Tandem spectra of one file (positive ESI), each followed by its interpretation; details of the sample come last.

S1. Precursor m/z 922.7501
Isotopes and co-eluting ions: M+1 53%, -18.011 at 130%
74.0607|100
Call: Best ion formula, uncertain: C58H100NO7+. This ion alone may not settle the call. Observed at 13.7 min.
Assigned peaks: 74.0607 = C3H8NO+

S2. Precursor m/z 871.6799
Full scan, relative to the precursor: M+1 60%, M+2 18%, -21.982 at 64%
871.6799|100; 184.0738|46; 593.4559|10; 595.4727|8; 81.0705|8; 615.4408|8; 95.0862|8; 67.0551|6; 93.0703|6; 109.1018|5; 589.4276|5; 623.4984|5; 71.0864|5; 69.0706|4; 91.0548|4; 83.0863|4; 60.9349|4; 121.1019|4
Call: Fragments with one fitting formula: 121.1019 C9H13+, 109.1018 C8H13+, 95.0862 C7H11+, 93.0703 C7H9+, 91.0548 C7H7+, 83.0863 C6H11+, 81.0705 C6H9+, 71.0864 C5H11+, 69.0706 C5H9+, 67.0551 C5H7+. Observed at 13.7 min.

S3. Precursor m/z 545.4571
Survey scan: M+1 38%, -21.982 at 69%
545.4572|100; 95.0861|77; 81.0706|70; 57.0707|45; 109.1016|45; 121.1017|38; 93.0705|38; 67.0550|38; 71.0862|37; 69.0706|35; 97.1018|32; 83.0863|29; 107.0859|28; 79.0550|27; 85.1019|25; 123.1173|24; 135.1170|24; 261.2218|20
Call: Best ion formula, uncertain: C35H61O4+. Observed at 14.1 min.
Assigned peaks: 57.0707 = C4H9+ | 67.0550 = C5H7+ | 69.0706 = C5H9+ | 71.0862 = C5H11+ | 79.0550 = C6H7+ | 81.0706 = C6H9+ | 83.0863 = C6H11+ | 85.1019 = C6H13+ | 93.0705 = C7H9+ | 95.0861 = C7H11+ | 97.1018 = C7H13+ | 107.0859 = C8H11+ | 109.1016 = C8H13+ | 121.1017 = C9H13+ | 123.1173 = C9H15+ | 135.1170 = C10H15+ | 261.2218 = C18H29O+ | 545.4572 = C35H61O4+ (precursor)

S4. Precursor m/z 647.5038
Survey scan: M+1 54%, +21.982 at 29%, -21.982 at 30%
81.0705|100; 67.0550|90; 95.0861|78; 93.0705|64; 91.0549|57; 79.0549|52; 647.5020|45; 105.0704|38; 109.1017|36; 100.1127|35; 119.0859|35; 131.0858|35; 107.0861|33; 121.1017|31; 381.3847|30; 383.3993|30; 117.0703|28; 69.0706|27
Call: C43H67O4+; most likely C43H68O5 as [M+H-H2O]+. No structure assigned. Observed at 13.9 min.
Assigned peaks: 67.0550 = C5H7+ | 69.0706 = C5H9+ | 79.0549 = C6H7+ | 81.0705 = C6H9+ | 91.0549 = C7H7+ | 93.0705 = C7H9+ | 95.0861 = C7H11+ | 105.0704 = C8H9+ | 107.0861 = C8H11+ | 109.1017 = C8H13+ | 117.0703 = C9H9+ | 119.0859 = C9H11+ | 121.1017 = C9H13+ | 131.0858 = C10H11+ | 647.5020 = C43H67O4+ (precursor)

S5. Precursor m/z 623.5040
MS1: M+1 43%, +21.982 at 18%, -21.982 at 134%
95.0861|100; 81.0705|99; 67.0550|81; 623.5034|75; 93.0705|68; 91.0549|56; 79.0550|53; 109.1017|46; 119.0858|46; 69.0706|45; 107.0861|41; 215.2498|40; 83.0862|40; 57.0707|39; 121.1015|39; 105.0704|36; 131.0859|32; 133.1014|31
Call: Best ion formula, uncertain: C41H67O4+. Observed at 14.1 min.
Assigned peaks: 57.0707 = C4H9+ | 67.0550 = C5H7+ | 69.0706 = C5H9+ | 79.0550 = C6H7+ | 81.0705 = C6H9+ | 83.0862 = C6H11+ | 91.0549 = C7H7+ | 93.0705 = C7H9+ | 95.0861 = C7H11+ | 105.0704 = C8H9+ | 107.0861 = C8H11+ | 109.1017 = C8H13+ | 119.0858 = C9H11+ | 121.1015 = C9H13+ | 131.0859 = C10H11+ | 133.1014 = C10H13+ | 623.5034 = C41H67O4+ (precursor)

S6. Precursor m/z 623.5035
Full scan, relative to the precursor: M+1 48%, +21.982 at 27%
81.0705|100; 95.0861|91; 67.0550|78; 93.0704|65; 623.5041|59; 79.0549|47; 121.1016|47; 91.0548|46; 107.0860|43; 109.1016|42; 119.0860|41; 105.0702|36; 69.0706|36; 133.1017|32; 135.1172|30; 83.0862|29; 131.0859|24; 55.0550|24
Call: Best ion formula, uncertain: C41H67O4+. Observed at 13.7 min.
Assigned peaks: 55.0550 = C4H7+ | 67.0550 = C5H7+ | 69.0706 = C5H9+ | 79.0549 = C6H7+ | 81.0705 = C6H9+ | 83.0862 = C6H11+ | 91.0548 = C7H7+ | 93.0704 = C7H9+ | 95.0861 = C7H11+ | 105.0702 = C8H9+ | 107.0860 = C8H11+ | 109.1016 = C8H13+ | 119.0860 = C9H11+ | 121.1016 = C9H13+ | 131.0859 = C10H11+ | 133.1017 = C10H13+ | 135.1172 = C10H15+ | 623.5041 = C41H67O4+ (precursor)

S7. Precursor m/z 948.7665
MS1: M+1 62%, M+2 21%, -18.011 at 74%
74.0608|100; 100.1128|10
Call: Fragments with one fitting formula: 100.1128 C6H14N+, 74.0608 C3H8NO+. Observed at 13.7 min.

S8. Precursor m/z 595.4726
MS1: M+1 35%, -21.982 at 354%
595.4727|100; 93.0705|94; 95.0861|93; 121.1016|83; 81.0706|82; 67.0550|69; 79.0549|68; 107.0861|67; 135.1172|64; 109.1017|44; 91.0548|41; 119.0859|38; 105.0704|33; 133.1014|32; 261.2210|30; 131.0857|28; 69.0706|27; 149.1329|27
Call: Best ion formula, uncertain: C39H63O4+. Observed at 13.8 min.
Assigned peaks: 67.0550 = C5H7+ | 69.0706 = C5H9+ | 79.0549 = C6H7+ | 81.0706 = C6H9+ | 91.0548 = C7H7+ | 93.0705 = C7H9+ | 95.0861 = C7H11+ | 105.0704 = C8H9+ | 107.0861 = C8H11+ | 109.1017 = C8H13+ | 119.0859 = C9H11+ | 121.1016 = C9H13+ | 131.0857 = C10H11+ | 133.1014 = C10H13+ | 135.1172 = C10H15+ | 149.1329 = C11H17+ | 261.2210 = C18H29O+ | 595.4727 = C39H63O4+ (precursor)

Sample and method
Source: Danio rerio
Instrument: Thermo Q Exactive HF-X Orbitrap
Method: reversed phase C18, positive/negative switching, lipidomics
Genotype: tango2 mutant
Time: 4 weeks
Material: muscle
Sample: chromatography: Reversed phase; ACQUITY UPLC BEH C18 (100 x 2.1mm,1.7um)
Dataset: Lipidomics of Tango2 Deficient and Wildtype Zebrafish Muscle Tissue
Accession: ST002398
